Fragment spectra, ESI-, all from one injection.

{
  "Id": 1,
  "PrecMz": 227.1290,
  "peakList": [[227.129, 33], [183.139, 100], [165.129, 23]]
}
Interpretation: Tentatively the lipid FA 12:2;O2 (C12H20O4, [M-H]-).
Fragment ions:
165.129 = C11H17O-
183.139 = C11H19O2-
227.129 = C12H19O4- precursor

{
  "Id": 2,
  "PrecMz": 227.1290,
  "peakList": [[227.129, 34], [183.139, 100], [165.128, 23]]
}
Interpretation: Tentatively the lipid FA 12:2;O2 (C12H20O4, [M-H]-).
Fragment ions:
165.128 = C11H17O-
183.139 = C11H19O2-
227.129 = C12H19O4- precursor

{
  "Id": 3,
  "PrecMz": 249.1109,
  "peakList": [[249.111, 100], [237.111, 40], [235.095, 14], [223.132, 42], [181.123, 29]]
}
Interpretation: Composition C12H18NaO4-; not identified further. Class: Fatty Acyls. This ion alone may not settle the call.
Fragment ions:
181.123 = C11H17O2-
235.095 = C11H16NaO4-
249.111 = C12H18NaO4- precursor

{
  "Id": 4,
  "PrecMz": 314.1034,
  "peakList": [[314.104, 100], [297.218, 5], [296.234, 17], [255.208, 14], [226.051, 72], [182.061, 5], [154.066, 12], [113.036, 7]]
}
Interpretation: Tentative composition C17H16NO5-.
Fragment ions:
154.066 = C11H8N-
182.061 = C12H8NO-
226.051 = C13H8NO3-
314.104 = C17H16NO5- precursor

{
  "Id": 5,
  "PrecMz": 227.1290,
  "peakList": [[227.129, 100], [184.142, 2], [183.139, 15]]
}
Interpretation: Tentatively the lipid FA 12:2;O2 (C12H20O4, [M-H]-).
Fragment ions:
183.139 = C11H19O2-
227.129 = C12H19O4- precursor

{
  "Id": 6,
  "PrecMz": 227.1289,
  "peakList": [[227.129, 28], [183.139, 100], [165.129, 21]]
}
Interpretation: Tentatively the lipid FA 12:2;O2 (C12H20O4, [M-H]-).
Fragment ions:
165.129 = C11H17O-
183.139 = C11H19O2-
227.129 = C12H19O4- precursor

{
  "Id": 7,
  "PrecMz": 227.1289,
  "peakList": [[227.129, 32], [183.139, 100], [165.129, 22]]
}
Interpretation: Tentatively the lipid FA 12:2;O2 (C12H20O4, [M-H]-).
Fragment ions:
165.129 = C11H17O-
183.139 = C11H19O2-
227.129 = C12H19O4- precursor

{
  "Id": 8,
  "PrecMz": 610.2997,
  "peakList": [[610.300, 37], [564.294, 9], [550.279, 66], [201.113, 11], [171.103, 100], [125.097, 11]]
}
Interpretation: Tentative composition C27H49NO12P-. Class: Glycerophospholipids.
Fragment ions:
125.097 = C8H13O-
171.103 = C9H15O3-
201.113 = C10H17O4-
550.279 = C25H45NO10P-
564.294 = C26H47NO10P-
610.300 = C27H49NO12P- precursor

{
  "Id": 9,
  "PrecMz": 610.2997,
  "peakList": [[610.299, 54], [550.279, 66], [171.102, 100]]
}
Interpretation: Tentative composition C27H49NO12P-. Class: Glycerophospholipids.
Fragment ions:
171.102 = C9H15O3-
550.279 = C25H45NO10P-
610.299 = C27H49NO12P- precursor

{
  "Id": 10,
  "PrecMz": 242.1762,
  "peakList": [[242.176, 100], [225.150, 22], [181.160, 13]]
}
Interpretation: C13H24NO3-; most likely C13H25NO3 as [M-H]-. No structure assigned. Class: Fatty Acyls.
Ranked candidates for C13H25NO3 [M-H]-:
13-amino-13-oxotridecanoic acid, NC(=O)CCCCCCCCCCCC(=O)O (in silico): 17%
not listed: 83%
Fragment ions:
181.160 = C12H21O-
225.150 = C13H21O3-
242.176 = C13H24NO3- precursor

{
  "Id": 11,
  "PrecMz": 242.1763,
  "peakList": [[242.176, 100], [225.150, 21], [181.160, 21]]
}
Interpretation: C13H24NO3-; most likely C13H25NO3 as [M-H]-. No structure assigned. Class: Fatty Acyls.
Ranked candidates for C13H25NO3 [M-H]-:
13-amino-13-oxotridecanoic acid, NC(=O)CCCCCCCCCCCC(=O)O (in silico): 17%
not listed: 83%
Fragment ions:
181.160 = C12H21O-
225.150 = C13H21O3-
242.176 = C13H24NO3- precursor

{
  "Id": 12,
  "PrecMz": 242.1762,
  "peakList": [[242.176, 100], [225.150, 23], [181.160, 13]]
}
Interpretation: C13H24NO3-; most likely C13H25NO3 as [M-H]-. No structure assigned.
Ranked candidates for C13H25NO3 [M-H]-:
2-amino-4-oxotridecanoic acid, CCCCCCCCCC(=O)CC(N)C(=O)O: 8%
13-amino-13-oxotridecanoic acid, NC(=O)CCCCCCCCCCCC(=O)O (in silico): 4%
not listed: 88%
Fragment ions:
181.160 = C12H21O-
225.150 = C13H21O3-
242.176 = C13H24NO3- precursor

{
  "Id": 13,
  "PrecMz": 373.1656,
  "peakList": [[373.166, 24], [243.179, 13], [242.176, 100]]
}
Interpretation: Composition C21H25O6-; not identified further. This scan alone may not settle the call. Much of the strong signal is not assigned to this ion.

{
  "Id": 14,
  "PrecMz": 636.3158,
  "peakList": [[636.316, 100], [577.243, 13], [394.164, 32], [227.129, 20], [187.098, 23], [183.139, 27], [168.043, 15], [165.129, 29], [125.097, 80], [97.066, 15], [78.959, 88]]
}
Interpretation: Tentative composition C29H51NO12P-.
Fragment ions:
78.959 = O3P-
97.066 = C6H9O-
125.097 = C8H13O-
165.129 = C11H17O-
168.043 = C4H11NO4P-
183.139 = C11H19O2-
187.098 = C9H15O4-
227.129 = C12H19O4-
394.164 = C16H29NO8P-
577.243 = C26H42O12P-
636.316 = C29H51NO12P- precursor

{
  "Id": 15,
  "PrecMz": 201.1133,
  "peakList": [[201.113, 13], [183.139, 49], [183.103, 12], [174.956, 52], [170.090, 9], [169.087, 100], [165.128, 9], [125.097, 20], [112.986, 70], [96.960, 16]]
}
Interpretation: Tentative composition C10H17O4-. Much of the strong signal is not assigned to this ion.

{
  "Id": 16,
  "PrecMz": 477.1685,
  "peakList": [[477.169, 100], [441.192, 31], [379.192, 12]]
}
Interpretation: Composition C25H30ClO7-; not identified further.
Fragment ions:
379.192 = C24H27O4-
441.192 = C25H29O7-
477.169 = C25H30ClO7- precursor

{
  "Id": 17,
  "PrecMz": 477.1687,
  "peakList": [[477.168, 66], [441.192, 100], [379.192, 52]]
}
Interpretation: Composition C25H30ClO7-; not identified further.
Fragment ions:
379.192 = C24H27O4-
441.192 = C25H29O7-
477.168 = C25H30ClO7- precursor

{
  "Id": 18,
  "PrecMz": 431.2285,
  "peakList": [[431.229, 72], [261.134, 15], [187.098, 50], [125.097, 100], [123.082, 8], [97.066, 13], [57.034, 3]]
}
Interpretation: Tentative composition C21H35O9-.
Fragment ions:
97.066 = C6H9O-
123.082 = C8H11O-
125.097 = C8H13O-
187.098 = C9H15O4-
261.134 = C12H21O6-
431.229 = C21H35O9- precursor

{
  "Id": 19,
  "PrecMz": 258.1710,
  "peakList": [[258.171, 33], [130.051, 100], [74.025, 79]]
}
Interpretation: C13H24NO4-; most likely C13H25NO4 as [M-H]-. No structure assigned.
Fragment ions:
74.025 = C2H4NO2-
130.051 = C5H8NO3-
258.171 = C13H24NO4- precursor

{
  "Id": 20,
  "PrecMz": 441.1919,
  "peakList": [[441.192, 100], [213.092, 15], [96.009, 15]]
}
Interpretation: Tentative composition C25H29O7-.
Fragment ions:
213.092 = C14H13O2-
441.192 = C25H29O7- precursor

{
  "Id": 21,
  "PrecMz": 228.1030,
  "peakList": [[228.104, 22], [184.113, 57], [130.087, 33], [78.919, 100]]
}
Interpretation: Tentative composition C14H14NO2-.

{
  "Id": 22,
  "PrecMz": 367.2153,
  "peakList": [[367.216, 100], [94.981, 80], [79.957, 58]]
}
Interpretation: Tentative composition C17H35O6S-.
Ranked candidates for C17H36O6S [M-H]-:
3-(2-dodecoxyethoxy)-2-hydroxypropane-1-sulfonic acid, CCCCCCCCCCCCOCCOCC(O)CS(=O)(=O)O: 18%
CCCCCCCCCCCCC(O)COCC(O)CS(=O)(=O)O (in silico): 4%
not listed: 78%
Fragment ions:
94.981 = CH3O3S-
367.216 = C17H35O6S- precursor

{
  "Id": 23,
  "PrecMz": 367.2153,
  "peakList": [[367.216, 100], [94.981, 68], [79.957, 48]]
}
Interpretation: Tentative composition C17H35O6S-.
Ranked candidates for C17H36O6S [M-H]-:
3-(2-dodecoxyethoxy)-2-hydroxypropane-1-sulfonic acid, CCCCCCCCCCCCOCCOCC(O)CS(=O)(=O)O: 18%
CCCCCCCCCCCCC(O)COCC(O)CS(=O)(=O)O (in silico): 4%
not listed: 78%
Fragment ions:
94.981 = CH3O3S-
367.216 = C17H35O6S- precursor

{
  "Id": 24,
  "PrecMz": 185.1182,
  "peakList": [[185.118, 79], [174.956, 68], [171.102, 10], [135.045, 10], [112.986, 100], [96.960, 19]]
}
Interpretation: C10H17O3-; most likely C10H18O3 as [M-H]-. No structure assigned. Much of the strong signal is not assigned to this ion.

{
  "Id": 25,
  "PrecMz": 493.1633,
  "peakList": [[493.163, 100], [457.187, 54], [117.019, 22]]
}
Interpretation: Composition C25H30ClO8-; not identified further.
Fragment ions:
117.019 = C4H5O4-
457.187 = C25H29O8-
493.163 = C25H30ClO8- precursor
